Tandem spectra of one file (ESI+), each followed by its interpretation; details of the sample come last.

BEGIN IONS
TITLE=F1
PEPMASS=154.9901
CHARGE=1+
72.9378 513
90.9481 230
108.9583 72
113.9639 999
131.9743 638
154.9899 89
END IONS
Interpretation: Reads as inorganic or metal-containing ion. Elutes at 6.8 min.

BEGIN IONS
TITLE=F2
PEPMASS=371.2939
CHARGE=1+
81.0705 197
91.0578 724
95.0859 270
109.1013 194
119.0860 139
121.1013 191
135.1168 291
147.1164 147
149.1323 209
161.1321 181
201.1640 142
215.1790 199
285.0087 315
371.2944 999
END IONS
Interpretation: The ion is C25H39O2+. Elutes at 6.7 min.
Peak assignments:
- m/z 371.2944 precursor
- m/z 215.1790 C16H23+
- m/z 201.1640 C15H21+
- m/z 161.1321 C12H17+
- m/z 149.1323 C11H17+
- m/z 147.1164 C11H15+
- m/z 135.1168 C10H15+
- m/z 121.1013 C9H13+
- m/z 119.0860 C9H11+
- m/z 109.1013 C8H13+
- m/z 95.0859 C7H11+
- m/z 81.0705 C6H9+

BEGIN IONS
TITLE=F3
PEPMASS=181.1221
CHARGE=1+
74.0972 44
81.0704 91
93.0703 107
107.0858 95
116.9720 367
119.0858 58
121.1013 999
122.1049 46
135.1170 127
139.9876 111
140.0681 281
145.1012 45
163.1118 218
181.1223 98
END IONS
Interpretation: C11H17O2+; most likely C11H16O2 as [M+H]+. No structure assigned. Elutes at 6.7 min.
Peak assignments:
- m/z 181.1223 precursor
- m/z 163.1118 C11H15O+
- m/z 145.1012 C11H13+
- m/z 135.1170 C10H15+
- m/z 121.1013 C9H13+
- m/z 119.0858 C9H11+
- m/z 107.0858 C8H11+
- m/z 93.0703 C7H9+
- m/z 81.0704 C6H9+

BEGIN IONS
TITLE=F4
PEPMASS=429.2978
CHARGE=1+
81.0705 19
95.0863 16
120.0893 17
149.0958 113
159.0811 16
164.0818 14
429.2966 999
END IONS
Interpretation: Best ion formula, uncertain: C25H42NaO4+. Elutes at 6.7 min.
Peak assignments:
- m/z 429.2966 precursor
- m/z 159.0811 C11H11O+
- m/z 149.0958 C10H13O+
- m/z 95.0863 C7H11+
- m/z 81.0705 C6H9+

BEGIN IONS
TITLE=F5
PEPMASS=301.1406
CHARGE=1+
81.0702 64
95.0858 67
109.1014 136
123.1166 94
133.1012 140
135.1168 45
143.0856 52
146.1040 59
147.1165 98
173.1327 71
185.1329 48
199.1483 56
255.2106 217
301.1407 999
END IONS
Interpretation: C16H22NaO4+; most likely C16H22O4 as [M+Na]+. No structure assigned. Elutes at 6.7 min.
Structure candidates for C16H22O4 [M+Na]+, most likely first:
- 22% Dibutyl phthalate, CCCCOC(=O)c1ccccc1C(=O)OCCCC
- 8% Diisobutyl phthalate, CC(C)COC(=O)c1ccccc1C(=O)OCC(C)C
- 6% Dibutyl terephthalate, CCCCOC(=O)c1ccc(C(=O)OCCCC)cc1
- 64% other
Peak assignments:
- m/z 301.1407 precursor
- m/z 199.1483 C15H19+
- m/z 185.1329 C14H17+
- m/z 173.1327 C13H17+
- m/z 147.1165 C11H15+
- m/z 143.0856 C11H11+
- m/z 135.1168 C10H15+
- m/z 133.1012 C10H13+
- m/z 123.1166 C9H15+
- m/z 109.1014 C8H13+
- m/z 95.0858 C7H11+
- m/z 81.0702 C6H9+

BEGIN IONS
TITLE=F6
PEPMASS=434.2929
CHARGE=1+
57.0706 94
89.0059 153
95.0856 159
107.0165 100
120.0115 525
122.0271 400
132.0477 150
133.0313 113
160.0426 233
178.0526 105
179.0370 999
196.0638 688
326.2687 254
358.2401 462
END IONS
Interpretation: [M+H]+ of C22H43NO5S; a weak lead is CCCCCCCCCCCCCCCC(=O)NC(CSCC(O)CO)C(=O)O or something close to it. Class: Carboxylic acids and derivatives. Elutes at 6.8 min.
Structure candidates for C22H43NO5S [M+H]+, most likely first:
- 51% CCCCCCCCCCCCCCCC(=O)NC(CSCC(O)CO)C(=O)O
- 9% CCCCCCCCCCCCCCCC(=O)NC(CSC(CO)CO)C(=O)O
- 40% other
Peak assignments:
- m/z 326.2687 C19H36NO3+
- m/z 196.0638 C6H14NO4S+
- m/z 179.0370 C6H11O4S+
- m/z 178.0526 C6H12NO3S+
- m/z 160.0426 C6H10NO2S+
- m/z 133.0313 C5H9O2S+
- m/z 132.0477 C5H10NOS+
- m/z 122.0271 C3H8NO2S+
- m/z 120.0115 C3H6NO2S+
- m/z 107.0165 C3H7O2S+
- m/z 95.0856 C7H11+
- m/z 89.0059 C3H5OS+
- m/z 57.0706 C4H9+

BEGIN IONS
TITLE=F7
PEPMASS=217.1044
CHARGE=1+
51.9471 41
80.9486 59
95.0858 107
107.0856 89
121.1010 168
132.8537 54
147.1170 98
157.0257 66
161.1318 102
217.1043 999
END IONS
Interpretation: Low-mass fragments fit 107.0856 C8H11+. Elutes at 6.8 min.

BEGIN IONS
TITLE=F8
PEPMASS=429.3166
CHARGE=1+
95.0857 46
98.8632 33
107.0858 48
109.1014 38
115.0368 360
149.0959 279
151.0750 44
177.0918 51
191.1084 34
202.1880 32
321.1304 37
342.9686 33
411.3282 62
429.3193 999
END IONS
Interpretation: Best ion formula, uncertain: C22H46NaO6+. Elutes at 6.8 min.
Peak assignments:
- m/z 429.3193 precursor
- m/z 151.0750 C9H11O2+
- m/z 149.0959 C10H13O+
- m/z 115.0368 C3H8NaO3+
- m/z 109.1014 C8H13+
- m/z 107.0858 C8H11+
- m/z 95.0857 C7H11+

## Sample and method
Species: Rattus norvegicus
Instrument: Q Exactive
Study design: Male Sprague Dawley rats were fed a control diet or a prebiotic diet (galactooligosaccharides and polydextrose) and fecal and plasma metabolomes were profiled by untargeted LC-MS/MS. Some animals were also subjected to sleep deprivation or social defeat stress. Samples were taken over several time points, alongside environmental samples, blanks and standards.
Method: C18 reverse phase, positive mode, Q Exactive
Latitude and longitude as deposited: 42.06 N, 87.67 W
Treatment: prebiotic diet (GOS and polydextrose)
Extract: methanol-water methanol-water (1:1)
Material: feces
Time: time point 2
Strain: Sprague Dawley
Dataset: ONR Primary - Stool and Plasma
